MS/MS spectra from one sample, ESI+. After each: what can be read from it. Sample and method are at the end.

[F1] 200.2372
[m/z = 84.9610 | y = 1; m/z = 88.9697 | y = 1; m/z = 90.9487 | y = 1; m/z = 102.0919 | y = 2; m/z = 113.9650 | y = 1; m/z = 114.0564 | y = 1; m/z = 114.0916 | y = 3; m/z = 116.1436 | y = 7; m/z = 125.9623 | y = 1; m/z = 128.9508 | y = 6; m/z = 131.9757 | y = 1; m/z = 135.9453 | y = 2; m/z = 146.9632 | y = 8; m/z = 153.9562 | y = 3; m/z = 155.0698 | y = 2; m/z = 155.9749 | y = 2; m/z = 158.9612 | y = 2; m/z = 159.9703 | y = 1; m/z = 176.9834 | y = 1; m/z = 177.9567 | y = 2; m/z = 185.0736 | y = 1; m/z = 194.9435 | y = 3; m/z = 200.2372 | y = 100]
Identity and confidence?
Ion formula probably C13H30N+. This scan alone may not settle the call. Retention time: 39 s.

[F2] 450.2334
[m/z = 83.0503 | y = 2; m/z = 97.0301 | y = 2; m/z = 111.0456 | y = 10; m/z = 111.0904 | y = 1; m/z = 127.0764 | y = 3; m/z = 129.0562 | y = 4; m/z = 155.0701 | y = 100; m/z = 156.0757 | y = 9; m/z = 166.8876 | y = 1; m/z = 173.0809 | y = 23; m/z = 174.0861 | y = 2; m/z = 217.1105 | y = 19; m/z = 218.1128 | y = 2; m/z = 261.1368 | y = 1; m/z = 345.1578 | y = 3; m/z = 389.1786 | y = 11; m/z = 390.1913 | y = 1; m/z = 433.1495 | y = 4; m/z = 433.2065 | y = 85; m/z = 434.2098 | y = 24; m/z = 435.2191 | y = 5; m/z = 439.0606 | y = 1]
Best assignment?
Likely 1,4,7,14,17,20-hexaoxacyclohexacosane-8,13,21,26-tetrone, O=C1CCCCC(=O)OCCOCCOC(=O)CCCCC(=O)OCCOCCO1 (C20H32O10, [M+NH4]+). Retention time: 36 s.
Annotated peaks: 111.0456 C6H7O2+; 389.1786 C18H29O9+ (loss of C2H7NO); 433.2065 C20H33O10+ (loss of NH3)
Ranked candidates for C20H32O10 [M+NH4]+: 1,4,7,14,17,20-hexaoxacyclohexacosane-8,13,21,26-tetrone, O=C1CCCCC(=O)OCCOCCOC(=O)CCCCC(=O)OCCOCCO1 (0.74); none of these (0.26)

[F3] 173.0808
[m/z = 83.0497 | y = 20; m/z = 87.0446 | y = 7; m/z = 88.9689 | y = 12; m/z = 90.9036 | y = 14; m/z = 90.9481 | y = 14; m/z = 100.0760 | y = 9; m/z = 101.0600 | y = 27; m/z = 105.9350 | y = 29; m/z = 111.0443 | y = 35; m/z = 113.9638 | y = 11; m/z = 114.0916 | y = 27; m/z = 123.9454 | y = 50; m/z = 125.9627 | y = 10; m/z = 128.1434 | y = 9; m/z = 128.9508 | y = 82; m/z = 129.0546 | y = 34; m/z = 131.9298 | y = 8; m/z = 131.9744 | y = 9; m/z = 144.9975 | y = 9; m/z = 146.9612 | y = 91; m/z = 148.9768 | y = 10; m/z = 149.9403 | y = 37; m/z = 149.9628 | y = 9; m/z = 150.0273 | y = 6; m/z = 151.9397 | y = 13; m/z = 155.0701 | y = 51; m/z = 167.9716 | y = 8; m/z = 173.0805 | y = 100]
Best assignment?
Ion formula probably C8H13O4+. Possibly formed in the source. Much of the strong signal is not assigned to this ion. Retention time: 35 s.

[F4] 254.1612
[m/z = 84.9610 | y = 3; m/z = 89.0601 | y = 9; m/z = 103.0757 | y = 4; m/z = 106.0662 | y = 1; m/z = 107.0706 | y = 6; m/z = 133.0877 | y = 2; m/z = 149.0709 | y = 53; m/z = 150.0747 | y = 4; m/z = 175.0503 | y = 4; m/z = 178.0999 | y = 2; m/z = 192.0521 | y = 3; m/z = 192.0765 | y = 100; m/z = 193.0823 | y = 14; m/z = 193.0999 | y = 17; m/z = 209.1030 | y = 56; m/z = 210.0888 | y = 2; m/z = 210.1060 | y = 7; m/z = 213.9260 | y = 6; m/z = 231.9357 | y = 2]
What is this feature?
Mass differences fit C2H7N to 209.1030. By mass alone: 89.0601 C4H9O2+. Retention time: 37 s.

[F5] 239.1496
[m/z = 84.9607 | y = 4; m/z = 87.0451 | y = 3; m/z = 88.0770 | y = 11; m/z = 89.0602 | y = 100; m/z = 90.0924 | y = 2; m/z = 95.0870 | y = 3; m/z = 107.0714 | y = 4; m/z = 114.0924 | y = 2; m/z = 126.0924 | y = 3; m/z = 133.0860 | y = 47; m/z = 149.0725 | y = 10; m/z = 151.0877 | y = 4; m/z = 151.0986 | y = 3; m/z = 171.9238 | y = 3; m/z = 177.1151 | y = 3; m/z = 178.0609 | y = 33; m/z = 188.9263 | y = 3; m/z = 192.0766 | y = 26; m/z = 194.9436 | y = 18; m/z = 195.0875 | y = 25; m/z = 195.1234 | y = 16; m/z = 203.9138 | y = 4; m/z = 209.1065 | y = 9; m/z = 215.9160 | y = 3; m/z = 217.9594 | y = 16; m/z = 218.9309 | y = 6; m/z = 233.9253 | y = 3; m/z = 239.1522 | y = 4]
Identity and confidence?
Tentatively pentaethylene glycol, OCCOCCOCCOCCOCCO or a related isomer (C10H22O6, [M+H]+). Retention time: 40 s.
Annotated peaks: 89.0602 C4H9O2+ (loss of C6H14O4); 107.0714 C4H11O3+ (loss of C6H12O3); 195.0875 C7H15O6+ (loss of C3H8); 195.1234 C8H19O5+ (loss of C2H4O); 239.1522 C10H23O6+ (precursor)
Ranked candidates for C10H22O6 [M+H]+: pentaethylene glycol, OCCOCCOCCOCCOCCO (0.43); none of these (0.57)

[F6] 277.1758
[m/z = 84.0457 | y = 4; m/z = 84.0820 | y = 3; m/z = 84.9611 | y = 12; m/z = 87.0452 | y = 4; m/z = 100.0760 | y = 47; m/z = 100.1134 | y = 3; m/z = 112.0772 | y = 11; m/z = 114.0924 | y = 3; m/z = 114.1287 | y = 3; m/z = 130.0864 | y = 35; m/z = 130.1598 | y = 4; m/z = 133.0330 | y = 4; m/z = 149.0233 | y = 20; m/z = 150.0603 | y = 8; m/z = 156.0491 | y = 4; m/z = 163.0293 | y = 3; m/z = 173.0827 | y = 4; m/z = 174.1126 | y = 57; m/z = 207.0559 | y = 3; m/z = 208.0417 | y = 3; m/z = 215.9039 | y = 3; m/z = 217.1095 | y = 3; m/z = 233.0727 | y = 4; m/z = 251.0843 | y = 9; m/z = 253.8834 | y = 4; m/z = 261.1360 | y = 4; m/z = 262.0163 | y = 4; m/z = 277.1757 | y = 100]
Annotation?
Likely formula C12H24N2O5 ([M+H]+, ion C12H25N2O5+). Class: Oxazinanes. This scan alone may not settle the call. Retention time: 31 s.
Annotated peaks: 84.0457 C4H6NO+ (loss of C8H19NO4); 84.0820 C5H10N+ (loss of C7H15NO5); 87.0452 C4H7O2+ (loss of C8H18N2O3); 100.0760 C5H10NO+ (loss of C7H15NO4); 100.1134 C6H14N+ (loss of C6H11NO5); 112.0772 C6H10NO+ (loss of C6H15NO4); 114.0924 C6H12NO+ (loss of C6H13NO4); 114.1287 C7H16N+ (loss of C5H9NO5); 130.0864 C6H12NO2+ (loss of C6H13NO3); 130.1598 C8H20N+ (loss of C4H5NO5); 149.0233 C8H5O3+ (loss of C4H20N2O2); 174.1126 C8H16NO3+ (loss of C4H9NO2); 217.1095 C10H17O5+ (loss of C2H8N2); 277.1757 C12H25N2O5+ (precursor)
Ranked candidates for C12H24N2O5 [M+H]+: [O-][N+]1(CCOCC[N+]2([O-])CCOCC2)CCOCC1 (in silico) (0.13); 4-[2-(2-morpholin-4-yloxyethoxy)ethoxy]morpholine, C(CON1CCOCC1)OCCON1CCOCC1 (0.03); none of these (0.84)

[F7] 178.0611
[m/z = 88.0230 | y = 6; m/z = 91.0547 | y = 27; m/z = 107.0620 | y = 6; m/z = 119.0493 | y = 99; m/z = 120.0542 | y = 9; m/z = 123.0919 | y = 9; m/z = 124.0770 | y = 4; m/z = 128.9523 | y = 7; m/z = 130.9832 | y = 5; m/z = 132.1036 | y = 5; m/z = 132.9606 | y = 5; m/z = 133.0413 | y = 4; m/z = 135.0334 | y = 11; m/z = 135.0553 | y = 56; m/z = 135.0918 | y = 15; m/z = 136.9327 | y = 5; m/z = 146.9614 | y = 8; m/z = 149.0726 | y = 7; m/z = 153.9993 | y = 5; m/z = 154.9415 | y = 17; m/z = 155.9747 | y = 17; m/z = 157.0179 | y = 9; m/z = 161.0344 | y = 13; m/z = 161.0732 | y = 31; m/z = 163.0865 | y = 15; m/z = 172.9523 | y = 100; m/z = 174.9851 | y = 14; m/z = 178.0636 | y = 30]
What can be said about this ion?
Composition C8H8N3O2+; not identified further. Retention time: 32 s.

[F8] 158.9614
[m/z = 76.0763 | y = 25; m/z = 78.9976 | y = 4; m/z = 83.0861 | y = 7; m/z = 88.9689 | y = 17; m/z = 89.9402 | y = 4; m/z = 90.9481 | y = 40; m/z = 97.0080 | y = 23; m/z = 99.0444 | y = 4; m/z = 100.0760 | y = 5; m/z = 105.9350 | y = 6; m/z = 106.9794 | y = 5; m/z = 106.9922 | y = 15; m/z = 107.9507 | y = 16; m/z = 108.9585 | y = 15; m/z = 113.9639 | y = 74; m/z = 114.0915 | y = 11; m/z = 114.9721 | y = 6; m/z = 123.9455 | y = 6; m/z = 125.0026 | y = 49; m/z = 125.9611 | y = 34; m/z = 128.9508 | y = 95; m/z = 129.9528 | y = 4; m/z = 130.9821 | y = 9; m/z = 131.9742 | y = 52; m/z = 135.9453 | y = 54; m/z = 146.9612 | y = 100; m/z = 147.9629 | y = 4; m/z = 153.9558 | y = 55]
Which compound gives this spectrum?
Likely inorganic or metal-containing ion. Retention time: 34 s.

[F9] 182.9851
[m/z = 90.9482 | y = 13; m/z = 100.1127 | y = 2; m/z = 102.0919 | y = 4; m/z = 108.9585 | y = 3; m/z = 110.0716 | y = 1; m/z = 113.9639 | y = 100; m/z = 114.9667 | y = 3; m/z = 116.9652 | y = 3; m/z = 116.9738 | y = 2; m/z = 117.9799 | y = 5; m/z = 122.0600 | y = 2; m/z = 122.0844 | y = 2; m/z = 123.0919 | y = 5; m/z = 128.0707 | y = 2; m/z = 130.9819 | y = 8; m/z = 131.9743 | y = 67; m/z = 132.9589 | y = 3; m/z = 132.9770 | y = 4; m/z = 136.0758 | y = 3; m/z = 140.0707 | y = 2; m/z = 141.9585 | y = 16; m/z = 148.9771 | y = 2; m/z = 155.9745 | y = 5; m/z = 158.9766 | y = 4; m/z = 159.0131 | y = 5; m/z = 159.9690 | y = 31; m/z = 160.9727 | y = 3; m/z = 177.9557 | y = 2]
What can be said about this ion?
Likely inorganic or metal-containing ion. Retention time: 36 s.

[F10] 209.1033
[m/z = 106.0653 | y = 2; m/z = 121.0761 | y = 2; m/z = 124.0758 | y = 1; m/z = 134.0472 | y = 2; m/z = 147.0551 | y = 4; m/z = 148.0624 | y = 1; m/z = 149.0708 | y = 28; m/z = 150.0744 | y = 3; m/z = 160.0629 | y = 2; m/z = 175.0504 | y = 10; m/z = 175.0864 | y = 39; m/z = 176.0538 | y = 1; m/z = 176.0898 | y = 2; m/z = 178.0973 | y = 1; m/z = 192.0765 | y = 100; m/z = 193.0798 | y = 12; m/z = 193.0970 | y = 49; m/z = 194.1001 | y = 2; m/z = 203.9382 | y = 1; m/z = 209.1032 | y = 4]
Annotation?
Likely formula C9H12N4O2 ([M+H]+, ion C9H13N4O2+). Retention time: 37 s.
Annotated peaks: 149.0708 C8H9N2O+ (loss of CH4N2O); 192.0765 C9H10N3O2+ (loss of NH3); 209.1032 C9H13N4O2+ (precursor)
Ranked candidates for C9H12N4O2 [M+H]+: [3-(carbamoylamino)-4-methylphenyl]urea, Cc1ccc(NC(N)=O)cc1NC(N)=O (0.41); [3-(carbamoylamino)-2-methylphenyl]urea, Cc1c(NC(N)=O)cccc1NC(N)=O (0.03); none of these (0.56)

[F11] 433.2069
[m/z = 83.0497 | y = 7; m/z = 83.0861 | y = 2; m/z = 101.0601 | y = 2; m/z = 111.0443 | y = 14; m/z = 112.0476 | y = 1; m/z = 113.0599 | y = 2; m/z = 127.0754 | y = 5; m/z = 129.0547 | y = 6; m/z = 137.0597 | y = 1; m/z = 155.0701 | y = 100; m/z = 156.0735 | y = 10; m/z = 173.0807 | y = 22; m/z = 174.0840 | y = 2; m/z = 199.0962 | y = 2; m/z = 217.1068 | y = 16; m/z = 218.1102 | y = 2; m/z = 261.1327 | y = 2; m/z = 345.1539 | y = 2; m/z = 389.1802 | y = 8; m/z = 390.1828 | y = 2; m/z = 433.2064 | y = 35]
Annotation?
[M+H]+ of C20H32O10; best candidate, uncertain: 1,4,7,14,17,20-hexaoxacyclohexacosane-8,13,21,26-tetrone, O=C1CCCCC(=O)OCCOCCOC(=O)CCCCC(=O)OCCOCCO1. Retention time: 37 s.
Annotated peaks: 83.0497 C5H7O+; 111.0443 C6H7O2+; 127.0754 C7H11O2+; 129.0547 C6H9O3+; 217.1068 C10H17O5+; 389.1802 C18H29O9+ (loss of C2H4O); 433.2064 C20H33O10+ (precursor)
Ranked candidates for C20H32O10 [M+H]+: 1,4,7,14,17,20-hexaoxacyclohexacosane-8,13,21,26-tetrone, O=C1CCCCC(=O)OCCOCCOC(=O)CCCCC(=O)OCCOCCO1 (0.67); none of these (0.33)

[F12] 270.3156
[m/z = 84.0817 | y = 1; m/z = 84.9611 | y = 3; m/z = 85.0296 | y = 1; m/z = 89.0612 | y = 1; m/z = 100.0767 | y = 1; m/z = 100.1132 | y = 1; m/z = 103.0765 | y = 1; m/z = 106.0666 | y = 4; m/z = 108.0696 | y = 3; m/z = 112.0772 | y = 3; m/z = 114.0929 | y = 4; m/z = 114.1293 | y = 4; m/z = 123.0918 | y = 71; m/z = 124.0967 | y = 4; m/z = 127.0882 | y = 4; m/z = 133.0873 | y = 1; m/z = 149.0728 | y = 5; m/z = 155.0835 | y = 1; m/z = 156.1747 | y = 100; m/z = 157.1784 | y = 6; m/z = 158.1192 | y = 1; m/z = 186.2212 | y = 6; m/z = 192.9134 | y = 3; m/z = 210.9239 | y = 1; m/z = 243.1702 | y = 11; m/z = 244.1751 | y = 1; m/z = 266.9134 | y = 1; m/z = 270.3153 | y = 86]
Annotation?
Ion formula probably C18H40N+. Retention time: 32 s.
Annotated peaks: 114.1293 C7H16N+ (loss of C11H24); 156.1747 C10H22N+ (loss of C8H18); 186.2212 C12H28N+ (loss of C6H12); 270.3153 C18H40N+ (precursor)
Ranked candidates for C18H40N [M]+: dihexyl(dipropyl)azanium, CCCCCC[N+](CCC)(CCC)CCCCCC (0.27); none of these (0.73)

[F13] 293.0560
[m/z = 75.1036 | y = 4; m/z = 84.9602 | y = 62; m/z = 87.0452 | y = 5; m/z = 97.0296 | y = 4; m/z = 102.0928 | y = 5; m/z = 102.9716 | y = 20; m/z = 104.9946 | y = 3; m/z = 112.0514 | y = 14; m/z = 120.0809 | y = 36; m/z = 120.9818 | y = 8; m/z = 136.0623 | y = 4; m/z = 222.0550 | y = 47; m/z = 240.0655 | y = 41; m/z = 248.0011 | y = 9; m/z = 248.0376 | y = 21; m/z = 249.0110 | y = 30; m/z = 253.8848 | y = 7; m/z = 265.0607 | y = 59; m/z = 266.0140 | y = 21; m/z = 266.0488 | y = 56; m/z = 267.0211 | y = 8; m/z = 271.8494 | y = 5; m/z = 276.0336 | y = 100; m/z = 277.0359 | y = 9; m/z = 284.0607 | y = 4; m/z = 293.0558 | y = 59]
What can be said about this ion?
Likely iron adduct ion: FeC10H18N2O3Na+. Retention time: 38 s.

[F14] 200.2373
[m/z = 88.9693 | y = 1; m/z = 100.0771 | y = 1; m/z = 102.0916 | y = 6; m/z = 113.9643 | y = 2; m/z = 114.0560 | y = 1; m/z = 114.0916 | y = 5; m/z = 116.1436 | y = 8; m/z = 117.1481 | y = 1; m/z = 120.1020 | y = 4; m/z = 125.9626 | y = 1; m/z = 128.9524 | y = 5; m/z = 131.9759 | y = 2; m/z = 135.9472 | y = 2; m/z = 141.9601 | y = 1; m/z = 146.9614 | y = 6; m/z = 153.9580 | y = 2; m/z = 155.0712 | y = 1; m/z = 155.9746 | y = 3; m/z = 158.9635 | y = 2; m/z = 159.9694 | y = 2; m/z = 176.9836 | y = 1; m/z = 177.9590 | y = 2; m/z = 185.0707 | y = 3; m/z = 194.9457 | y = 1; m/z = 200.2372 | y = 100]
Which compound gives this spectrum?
Ion formula probably C13H30N+. Retention time: 34 s.

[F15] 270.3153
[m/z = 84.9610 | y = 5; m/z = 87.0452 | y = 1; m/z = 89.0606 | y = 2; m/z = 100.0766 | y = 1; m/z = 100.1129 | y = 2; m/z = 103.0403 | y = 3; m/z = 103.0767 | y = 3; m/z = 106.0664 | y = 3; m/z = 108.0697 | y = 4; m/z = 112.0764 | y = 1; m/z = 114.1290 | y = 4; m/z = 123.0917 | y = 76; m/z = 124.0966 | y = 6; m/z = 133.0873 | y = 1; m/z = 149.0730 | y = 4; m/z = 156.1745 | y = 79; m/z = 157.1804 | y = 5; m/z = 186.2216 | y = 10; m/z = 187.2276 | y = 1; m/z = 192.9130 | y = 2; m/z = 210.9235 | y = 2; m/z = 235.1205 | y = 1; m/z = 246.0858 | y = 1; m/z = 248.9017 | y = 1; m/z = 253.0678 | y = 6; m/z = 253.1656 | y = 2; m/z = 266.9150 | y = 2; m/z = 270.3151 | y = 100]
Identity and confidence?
Ion formula probably C18H40N+. Retention time: 39 s.
Annotated peaks: 114.1290 C7H16N+ (loss of C11H24); 156.1745 C10H22N+ (loss of C8H18); 186.2216 C12H28N+ (loss of C6H12); 270.3151 C18H40N+ (precursor)
Ranked candidates for C18H40N [M]+: dihexyl(dipropyl)azanium, CCCCCC[N+](CCC)(CCC)CCCCCC (0.27); none of these (0.73)

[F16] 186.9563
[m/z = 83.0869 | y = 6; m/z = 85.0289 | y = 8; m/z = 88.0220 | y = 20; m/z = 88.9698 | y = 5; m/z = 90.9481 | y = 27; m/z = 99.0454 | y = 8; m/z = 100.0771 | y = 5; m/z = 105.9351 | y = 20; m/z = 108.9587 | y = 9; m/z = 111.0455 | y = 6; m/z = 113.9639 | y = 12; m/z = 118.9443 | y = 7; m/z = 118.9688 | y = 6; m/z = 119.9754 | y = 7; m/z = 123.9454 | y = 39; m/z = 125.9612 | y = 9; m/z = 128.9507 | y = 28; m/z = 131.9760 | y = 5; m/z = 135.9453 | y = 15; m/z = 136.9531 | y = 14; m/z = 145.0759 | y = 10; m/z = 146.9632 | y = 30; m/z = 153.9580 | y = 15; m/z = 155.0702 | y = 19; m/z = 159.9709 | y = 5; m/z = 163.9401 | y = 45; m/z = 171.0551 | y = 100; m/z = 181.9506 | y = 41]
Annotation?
Likely inorganic or metal-containing ion. Retention time: 35 s.

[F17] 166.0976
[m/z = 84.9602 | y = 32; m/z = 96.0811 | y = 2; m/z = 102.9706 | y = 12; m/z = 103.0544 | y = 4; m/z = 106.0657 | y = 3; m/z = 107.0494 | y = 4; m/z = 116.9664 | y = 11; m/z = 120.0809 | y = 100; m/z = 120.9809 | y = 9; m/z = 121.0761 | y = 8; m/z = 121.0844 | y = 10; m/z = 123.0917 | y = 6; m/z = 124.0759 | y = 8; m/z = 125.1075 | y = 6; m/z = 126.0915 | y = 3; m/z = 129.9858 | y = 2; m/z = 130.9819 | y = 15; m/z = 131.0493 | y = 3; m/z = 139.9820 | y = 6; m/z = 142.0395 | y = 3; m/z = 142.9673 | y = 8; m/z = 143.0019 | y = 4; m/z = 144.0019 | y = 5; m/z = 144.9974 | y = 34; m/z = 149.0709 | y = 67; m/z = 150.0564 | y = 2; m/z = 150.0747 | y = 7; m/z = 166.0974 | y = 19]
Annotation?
Likely formula C8H11N3O ([M+H]+, ion C8H12N3O+). Retention time: 39 s.

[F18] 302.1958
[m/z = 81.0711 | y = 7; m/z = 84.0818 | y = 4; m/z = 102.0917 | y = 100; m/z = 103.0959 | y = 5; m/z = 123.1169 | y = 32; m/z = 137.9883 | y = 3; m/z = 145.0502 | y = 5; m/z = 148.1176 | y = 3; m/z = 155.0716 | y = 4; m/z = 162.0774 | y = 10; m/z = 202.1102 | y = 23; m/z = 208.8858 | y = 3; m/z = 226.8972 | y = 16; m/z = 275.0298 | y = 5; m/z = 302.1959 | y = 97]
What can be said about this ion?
[M+H]+ of C15H27NO5; best candidate, uncertain: CC1(C)CC(OC(=O)CCC(=O)O)CC(C)(C)N1CCO. Retention time: 40 s.
Annotated peaks: 81.0711 C6H9+; 102.0917 C5H12NO+; 123.1169 C9H15+ (loss of C6H13NO5); 145.0502 C6H9O4+ (loss of C9H19NO); 162.0774 C6H12NO4+ (loss of C9H16O); 202.1102 C9H16NO4+ (loss of C6H12O); 302.1959 C15H28NO5+ (precursor)
Ranked candidates for C15H27NO5 [M+H]+: CC1(C)CC(OC(=O)CCC(=O)O)CC(C)(C)N1CCO (0.62); CC1(C)CC(O)CC(C)(C)N1CCOC(=O)CCC(=O)O (0.05); CCON1C(C)(C)CC(OC(=O)CCC(=O)O)CC1(C)C (0.04); CC(O)N1C(C)(C)CC(OC(=O)CCC(=O)O)CC1(C)C (0.03); none of these (0.26)

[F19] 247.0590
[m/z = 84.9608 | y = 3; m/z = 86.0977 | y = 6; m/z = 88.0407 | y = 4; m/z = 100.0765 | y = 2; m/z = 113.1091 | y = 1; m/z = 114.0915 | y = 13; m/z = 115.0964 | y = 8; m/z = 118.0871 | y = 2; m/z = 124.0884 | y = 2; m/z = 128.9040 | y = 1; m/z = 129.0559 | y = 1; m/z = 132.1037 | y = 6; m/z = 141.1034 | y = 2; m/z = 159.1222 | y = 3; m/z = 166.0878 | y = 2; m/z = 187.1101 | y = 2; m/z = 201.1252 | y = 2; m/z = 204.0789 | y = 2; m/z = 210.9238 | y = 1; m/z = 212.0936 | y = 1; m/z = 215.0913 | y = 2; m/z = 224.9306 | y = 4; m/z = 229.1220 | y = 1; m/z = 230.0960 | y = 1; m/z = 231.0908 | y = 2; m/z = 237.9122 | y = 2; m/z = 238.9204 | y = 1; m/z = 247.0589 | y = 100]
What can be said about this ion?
Ion formula probably C9H12KN4O2+. This ion alone may not settle the call. Retention time: 39 s.

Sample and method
Source: Homo sapiens
Acquired on: Q Exactive
Preparation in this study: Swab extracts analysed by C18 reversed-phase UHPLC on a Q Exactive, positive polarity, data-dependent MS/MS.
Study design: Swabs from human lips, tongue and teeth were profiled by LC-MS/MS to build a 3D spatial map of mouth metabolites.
Material: mouth swab
Method: C18 RP-UHPLC, Q Exactive, positive mode
Study: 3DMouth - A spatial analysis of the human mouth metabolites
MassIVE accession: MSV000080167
